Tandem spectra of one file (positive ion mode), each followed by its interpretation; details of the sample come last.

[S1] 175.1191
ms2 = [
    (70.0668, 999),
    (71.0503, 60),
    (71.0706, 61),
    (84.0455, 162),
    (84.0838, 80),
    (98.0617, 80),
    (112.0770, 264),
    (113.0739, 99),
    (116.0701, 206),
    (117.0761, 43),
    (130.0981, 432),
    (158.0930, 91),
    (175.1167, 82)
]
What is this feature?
The ion is C6H15N4O2+. This scan alone may not settle the call. Elutes at 17 s.

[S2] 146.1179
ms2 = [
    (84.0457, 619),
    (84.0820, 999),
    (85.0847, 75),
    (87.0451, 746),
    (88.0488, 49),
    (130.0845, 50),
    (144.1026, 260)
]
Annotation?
The ion is C7H16NO2+. This scan alone may not settle the call. Elutes at 17 s.

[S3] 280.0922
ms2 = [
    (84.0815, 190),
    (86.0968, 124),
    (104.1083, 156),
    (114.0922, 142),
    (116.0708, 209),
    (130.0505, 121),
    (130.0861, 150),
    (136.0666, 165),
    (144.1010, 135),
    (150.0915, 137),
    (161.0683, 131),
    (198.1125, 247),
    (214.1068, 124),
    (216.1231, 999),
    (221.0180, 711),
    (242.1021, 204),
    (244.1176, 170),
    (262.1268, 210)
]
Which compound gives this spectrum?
The ion is C8H20NNaO6P+. This scan alone may not settle the call. Elutes at 18 s.

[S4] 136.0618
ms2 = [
    (82.0403, 52, "C3H4N3+"),
    (91.0552, 76),
    (92.0257, 92),
    (94.0406, 134, "C4H4N3+"),
    (103.0548, 42),
    (110.0348, 450),
    (111.0389, 49),
    (119.0349, 999, "C5H3N4+"),
    (120.0186, 51),
    (120.0372, 61),
    (136.0612, 253, "precursor")
]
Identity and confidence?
The ion is C5H6N5+. This scan alone may not settle the call. Elutes at 20 s.

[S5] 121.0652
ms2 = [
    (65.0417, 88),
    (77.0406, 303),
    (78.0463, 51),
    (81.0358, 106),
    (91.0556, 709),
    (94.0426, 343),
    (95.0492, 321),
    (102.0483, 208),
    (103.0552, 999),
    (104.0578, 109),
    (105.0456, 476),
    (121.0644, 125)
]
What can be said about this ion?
Ion formula probably C8H9O+. Another ion of the same compound would help confirm this. Elutes at 22 s.

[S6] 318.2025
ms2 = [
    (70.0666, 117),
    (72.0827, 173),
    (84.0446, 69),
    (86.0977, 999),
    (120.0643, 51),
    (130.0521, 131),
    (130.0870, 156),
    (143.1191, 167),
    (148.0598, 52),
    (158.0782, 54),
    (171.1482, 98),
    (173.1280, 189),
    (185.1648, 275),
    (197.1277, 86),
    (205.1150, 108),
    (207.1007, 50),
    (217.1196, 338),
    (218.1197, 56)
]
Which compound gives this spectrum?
Ion formula probably C14H28N3O5+. Elutes at 32 s.

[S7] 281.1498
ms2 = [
    (72.0829, 226),
    (91.0555, 70),
    (116.0738, 44),
    (118.0674, 40),
    (119.0499, 256, "C8H7O+"),
    (120.0812, 125, "C8H10N+"),
    (123.0441, 148, "C7H7O2+"),
    (132.0851, 40),
    (136.0756, 999, "C8H10NO+"),
    (137.0598, 78, "C8H9O2+"),
    (137.0801, 89),
    (147.0442, 130, "C9H7O2+"),
    (162.0586, 42),
    (165.0548, 222, "C9H9O3+"),
    (182.0793, 77),
    (281.1485, 49, "precursor")
]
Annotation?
Likely formula C14H20N2O4 ([M+H]+, ion C14H21N2O4+). Class: Carboxylic acids and derivatives. Elutes at 39 s.
Chance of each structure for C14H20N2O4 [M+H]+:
- Val-Tyr, CC(C)C(N)C(=O)NC(Cc1ccc(O)cc1)C(=O)O (0.30)
- CCCC(N)C(=O)NC(Cc1ccc(O)cc1)C(=O)O (0.04)
- other (0.66)

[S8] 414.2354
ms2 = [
    (70.0659, 58, "C4H8N+"),
    (72.0828, 79),
    (116.0678, 54),
    (127.0869, 570, "C6H11N2O+"),
    (143.0868, 58, "C11H11+"),
    (143.1186, 276, "C7H15N2O+"),
    (155.0810, 477, "C7H11N2O2+"),
    (167.0822, 73, "C8H11N2O2+"),
    (171.1120, 135),
    (173.0928, 136, "C7H13N2O3+"),
    (187.1082, 999, "C8H15N2O3+"),
    (188.1106, 46),
    (198.1266, 50),
    (226.1174, 46),
    (227.1035, 148, "C10H15N2O4+"),
    (244.1293, 506, "C10H18N3O4+"),
    (245.1303, 87),
    (353.1819, 186, "C16H25N4O5+")
]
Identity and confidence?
Likely CC(N)C(=O)NC(C(=O)NCC(=O)N1CCCC1C(=O)NC(C)C(=O)O)C(C)C or a close isomer (C18H31N5O6, [M+H]+). Elutes at 48 s.
Chance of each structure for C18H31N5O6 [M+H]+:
- CC(N)C(=O)NC(C(=O)NCC(=O)N1CCCC1C(=O)NC(C)C(=O)O)C(C)C (0.72)
- other (0.28)

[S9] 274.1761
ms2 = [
    (70.0665, 154),
    (72.0824, 470),
    (116.0723, 44),
    (127.0867, 203, "C6H11N2O+"),
    (129.1024, 999, "C6H13N2O+"),
    (130.1030, 94),
    (152.0708, 42),
    (155.0836, 50),
    (215.1403, 132, "C10H19N2O3+")
]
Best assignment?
Likely formula C12H23N3O4 ([M+H]+, ion C12H24N3O4+). This scan alone may not settle the call. Elutes at 54 s.

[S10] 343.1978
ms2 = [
    (70.0656, 50, "C4H8N+"),
    (91.0540, 93, "C7H7+"),
    (119.0491, 101, "C8H7O+"),
    (127.0864, 361, "C6H11N2O+"),
    (132.0466, 50),
    (136.0759, 999, "C8H10NO+"),
    (155.0812, 126, "C7H11N2O2+"),
    (156.0834, 45),
    (162.0566, 41),
    (201.1231, 43, "C9H17N2O3+"),
    (327.1172, 50)
]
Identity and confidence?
Likely formula C15H26N4O5 ([M+H]+, ion C15H27N4O5+). This scan alone may not settle the call. Elutes at 59 s.

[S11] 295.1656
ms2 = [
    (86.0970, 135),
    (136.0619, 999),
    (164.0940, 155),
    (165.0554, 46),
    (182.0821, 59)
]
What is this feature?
The ion is C15H23N2O4+. This scan alone may not settle the call. Elutes at 64 s.

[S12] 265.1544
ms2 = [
    (103.0543, 105, "C8H7+"),
    (120.0812, 999, "C8H10N+"),
    (121.0845, 125)
]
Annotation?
Likely Phenylalanylvaline, CC(C)C(NC(=O)C(N)Cc1ccccc1)C(=O)O or a close isomer (C14H20N2O3, [M+H]+). Elutes at 98 s.
Chance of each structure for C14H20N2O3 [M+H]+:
- Phenylalanylvaline, CC(C)C(NC(=O)C(N)Cc1ccccc1)C(=O)O (0.77)
- other (0.23)

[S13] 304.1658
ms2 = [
    (72.0827, 87),
    (132.0798, 128),
    (144.0784, 111),
    (146.0614, 318),
    (158.0936, 54, "C6H12N3O2+"),
    (159.0963, 86),
    (188.0710, 999, "C11H10NO2+"),
    (189.0750, 92),
    (205.0977, 72, "C11H13N2O2+")
]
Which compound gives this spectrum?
Tentatively Val-trp, CC(C)C(N)C(=O)NC(Cc1c[nH]c2ccccc12)C(=O)O or a related isomer (C16H21N3O3, [M+H]+). Elutes at 174 s.
Chance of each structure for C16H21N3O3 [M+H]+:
- Val-trp, CC(C)C(N)C(=O)NC(Cc1c[nH]c2ccccc12)C(=O)O (0.62)
- 2-(2-aminopentanoylamino)-3-(1H-indol-3-yl)propanoic acid, CCCC(N)C(=O)NC(Cc1c[nH]c2ccccc12)C(=O)O (0.07)
- tryptophylvaline, CC(C)C(NC(=O)C(N)Cc1c[nH]c2ccccc12)C(=O)O (0.04)
- other (0.27)

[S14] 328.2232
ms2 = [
    (70.0650, 148, "C4H8N+"),
    (86.0978, 122),
    (169.1322, 84),
    (183.1467, 53),
    (215.1391, 999, "C10H19N2O3+"),
    (216.1400, 83),
    (229.1542, 337, "C11H21N2O3+"),
    (230.1570, 42)
]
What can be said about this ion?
Tentatively CCC(C)C(NC(=O)C1CCCN1C(=O)C(N)C(C)C)C(=O)O or a related isomer (C16H29N3O4, [M+H]+). Elutes at 181 s.
Chance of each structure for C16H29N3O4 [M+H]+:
- Ile-Pro-Val, CCC(C)C(N)C(=O)N1CCCC1C(=O)NC(C(=O)O)C(C)C (0.29)
- Leu-Pro-Val, CC(C)CC(N)C(=O)N1CCCC1C(=O)NC(C(=O)O)C(C)C (0.10)
- CCC(C)C(NC(=O)C1CCCN1C(=O)C(N)C(C)C)C(=O)O (0.03)
- other (0.58)

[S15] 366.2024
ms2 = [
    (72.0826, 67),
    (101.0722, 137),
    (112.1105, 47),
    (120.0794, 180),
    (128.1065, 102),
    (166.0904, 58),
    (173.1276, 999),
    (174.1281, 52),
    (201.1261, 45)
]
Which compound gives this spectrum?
The ion is C18H28N3O5+. This scan alone may not settle the call. Elutes at 194 s.

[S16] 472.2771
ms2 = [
    (86.0609, 113, "C4H8NO+"),
    (86.0977, 111),
    (143.1183, 45, "C7H15N2O+"),
    (171.1135, 111, "C8H15N2O2+"),
    (189.0870, 999, "C7H13N2O4+"),
    (190.0903, 91)
]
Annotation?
Ion formula probably C21H38N5O7+. Elutes at 200 s.

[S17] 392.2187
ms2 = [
    (70.0672, 171),
    (119.0506, 77),
    (136.0768, 506, "C8H10NO+"),
    (137.0783, 55),
    (183.1501, 44, "C10H19N2O+"),
    (229.1540, 999, "C11H21N2O3+"),
    (230.1616, 98),
    (233.1299, 56, "C13H17N2O2+"),
    (261.1227, 42, "C14H17N2O3+")
]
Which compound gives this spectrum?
Tentatively Tyr-Pro-Ile, CCC(C)C(NC(=O)C1CCCN1C(=O)C(N)Cc1ccc(O)cc1)C(=O)O or a related isomer (C20H29N3O5, [M+H]+). Elutes at 204 s.
Chance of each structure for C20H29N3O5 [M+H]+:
- Tyr-Pro-Ile, CCC(C)C(NC(=O)C1CCCN1C(=O)C(N)Cc1ccc(O)cc1)C(=O)O (0.18)
- Tyr-Pro-Leu, CC(C)CC(NC(=O)C1CCCN1C(=O)C(N)Cc1ccc(O)cc1)C(=O)O (0.18)
- other (0.64)

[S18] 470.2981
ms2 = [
    (70.0667, 102),
    (127.0884, 317),
    (155.0816, 999, "C7H11N2O2+"),
    (156.0829, 95),
    (169.1341, 982, "C9H17N2O+"),
    (170.1355, 109),
    (171.1075, 58),
    (197.1290, 246, "C10H17N2O2+"),
    (198.1313, 72),
    (203.1403, 178, "C9H19N2O3+"),
    (226.1541, 290, "C11H20N3O2+"),
    (227.1602, 73),
    (254.1522, 206),
    (255.1535, 79),
    (268.1648, 136, "C13H22N3O3+"),
    (300.1917, 330, "C14H26N3O4+"),
    (339.2401, 152, "C17H31N4O3+"),
    (357.2136, 134, "C16H29N4O5+")
]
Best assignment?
Ion formula probably C22H40N5O6+. Elutes at 222 s.
Chance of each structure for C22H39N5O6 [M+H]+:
- CCC(C)C(NC(=O)C(NC(=O)C1CCCN1C(=O)CNC(=O)C(C)N)C(C)C)C(=O)OC (0.08)
- CCC(C)C(NC(=O)C1CCCN1C(=O)C(NC(=O)C(C)N)C(C)C)C(=O)NC(C)C(=O)O (0.05)
- other (0.87)

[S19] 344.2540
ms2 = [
    (70.0669, 71),
    (72.0821, 244),
    (86.0971, 999, "C5H12N+"),
    (87.1013, 96),
    (132.1027, 134, "C6H14NO2+"),
    (144.1004, 81),
    (157.0967, 55, "C7H13N2O2+"),
    (185.1648, 774, "C10H21N2O+"),
    (186.1702, 80),
    (213.1629, 91, "C16H21+"),
    (229.1578, 322),
    (231.1698, 251, "C11H23N2O3+"),
    (232.1706, 54),
    (257.1854, 68, "C13H25N2O3+")
]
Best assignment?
Tentatively Val-Leu-Ile, CCC(C)C(NC(=O)C(CC(C)C)NC(=O)C(N)C(C)C)C(=O)O or a related isomer (C17H33N3O4, [M+H]+). Elutes at 222 s.
Chance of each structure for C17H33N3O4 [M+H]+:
- Val-Ile-Ile, CCC(C)C(NC(=O)C(NC(=O)C(N)C(C)C)C(C)CC)C(=O)O (0.06)
- Val-Ile-Leu, CCC(C)C(NC(=O)C(N)C(C)C)C(=O)NC(CC(C)C)C(=O)O (0.04)
- Val-Leu-Ile, CCC(C)C(NC(=O)C(CC(C)C)NC(=O)C(N)C(C)C)C(=O)O (0.03)
- other (0.87)

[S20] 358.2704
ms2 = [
    (86.0705, 53, "C3H8N3+"),
    (86.0972, 999, "C5H12N+"),
    (132.1027, 82, "C6H14NO2+"),
    (171.1107, 65),
    (199.1808, 374, "C11H23N2O+"),
    (227.1790, 68, "C17H23+"),
    (245.1878, 134, "C12H25N2O3+")
]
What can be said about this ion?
Likely formula C18H35N3O4 ([M+H]+, ion C18H36N3O4+). Elutes at 231 s.
Chance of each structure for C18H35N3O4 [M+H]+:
- Leu-leu-leu, CC(C)CC(N)C(=O)NC(CC(C)C)C(=O)NC(CC(C)C)C(=O)O (0.15)
- Ile-Ile-Ile, CCC(C)C(N)C(=O)NC(C(=O)NC(C(=O)O)C(C)CC)C(C)CC (0.04)
- other (0.81)

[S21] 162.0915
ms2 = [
    (103.0546, 124, "C8H7+"),
    (115.0555, 256),
    (117.0592, 227),
    (117.0697, 220, "C9H9+"),
    (128.0476, 68),
    (130.0657, 113, "C9H8N+ indolylmethyl (quinolinium)"),
    (143.0732, 490, "C10H9N+•"),
    (144.0808, 999, "C10H10N+"),
    (145.0848, 118),
    (155.0587, 79)
]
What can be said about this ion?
[M+H]+ of C10H11NO, probably Indole-3-ethanol, OCCc1c[nH]c2ccccc12. Class: Indoles and derivatives. Elutes at 231 s.
Chance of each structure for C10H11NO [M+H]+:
- Indole-3-ethanol, OCCc1c[nH]c2ccccc12 (0.76)
- other (0.24)

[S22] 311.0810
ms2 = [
    (92.0506, 85, "C6H6N+ (piece *c1ccc(N)cc1)"),
    (108.0447, 323, "C6H6NO+"),
    (154.0614, 107, "C6H8N3O2+ (piece *Nc1cc(OC)nc(OC)n1)"),
    (155.0676, 62),
    (156.0113, 341, "C6H6NO2S+ (piece *S(=O)(=O)c1ccc(N)cc1)"),
    (156.0772, 999, "C6H10N3O2+ (piece *Nc1cc(OC)nc(OC)n1)"),
    (157.0792, 70),
    (173.0601, 88),
    (218.0234, 68, "C6H8N3O4S+ (piece *S(=O)(=O)Nc1cc(OC)nc(OC)n1)"),
    (230.0807, 49),
    (245.1033, 109, "C12H13N4O2+"),
    (311.0804, 143, "precursor")
]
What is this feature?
[M+H]+ of C12H14N4O4S, probably Sulfadimethoxine, COc1cc(NS(=O)(=O)c2ccc(N)cc2)nc(OC)n1. Elutes at 262 s.
Chance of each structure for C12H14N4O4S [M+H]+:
- Sulfadimethoxine, COc1cc(NS(=O)(=O)c2ccc(N)cc2)nc(OC)n1 (0.79)
- sulphamoprine, COc1cc(OC)nc(NS(=O)(=O)c2ccc(N)cc2)n1 (0.09)
- Sulfadoxine, COc1ncnc(NS(=O)(=O)c2ccc(N)cc2)c1OC (0.05)
- other (0.07)

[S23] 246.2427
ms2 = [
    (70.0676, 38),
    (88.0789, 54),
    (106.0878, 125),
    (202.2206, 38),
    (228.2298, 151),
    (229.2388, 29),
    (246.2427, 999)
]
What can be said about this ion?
The ion is C14H32NO2+. This scan alone may not settle the call. Elutes at 303 s.

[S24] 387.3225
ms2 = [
    (70.0673, 187),
    (113.0716, 54, "C5H9N2O+"),
    (115.0877, 999, "C5H11N2O+"),
    (116.0715, 496, "C5H10NO2+"),
    (117.0736, 41),
    (121.1035, 45),
    (133.0987, 174),
    (141.0668, 101, "C6H9N2O2+"),
    (158.0836, 99),
    (219.2103, 57),
    (236.2374, 59, "C16H30N+"),
    (333.2915, 67, "C21H37N2O+"),
    (351.2999, 87, "C21H39N2O2+"),
    (352.2901, 159),
    (369.3123, 63, "C21H41N2O3+"),
    (370.2919, 74)
]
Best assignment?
Tentatively 3-hydroxyhexadecanoyl ornithine, CCCCCCCCCCCCCC(O)CC(=O)NC(CCCN)C(=O)O or a related isomer (C21H42N2O4, [M+H]+). Elutes at 373 s.
Chance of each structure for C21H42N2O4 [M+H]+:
- 3-hydroxyhexadecanoyl ornithine, CCCCCCCCCCCCCC(O)CC(=O)NC(CCCN)C(=O)O (0.60)
- other (0.40)

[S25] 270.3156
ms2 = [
    (156.1744, 36, "C10H22N+"),
    (158.1904, 365, "C10H24N+"),
    (159.1952, 42),
    (270.3160, 999, "precursor")
]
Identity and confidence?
[M]+ of C18H40N, probably Dimethyldioctylammonium, CCCCCCCC[N+](C)(C)CCCCCCCC. Elutes at 400 s.
Chance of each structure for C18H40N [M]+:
- Dimethyldioctylammonium, CCCCCCCC[N+](C)(C)CCCCCCCC (0.83)
- other (0.17)

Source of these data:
Source given for the study: food metagenome
Mass spectrometer: maXis
Preparation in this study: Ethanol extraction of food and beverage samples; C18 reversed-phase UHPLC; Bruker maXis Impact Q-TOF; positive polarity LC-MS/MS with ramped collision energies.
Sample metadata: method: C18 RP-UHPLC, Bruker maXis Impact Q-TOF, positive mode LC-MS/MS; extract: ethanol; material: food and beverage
Dataset: Global Foodomics dataset 3500
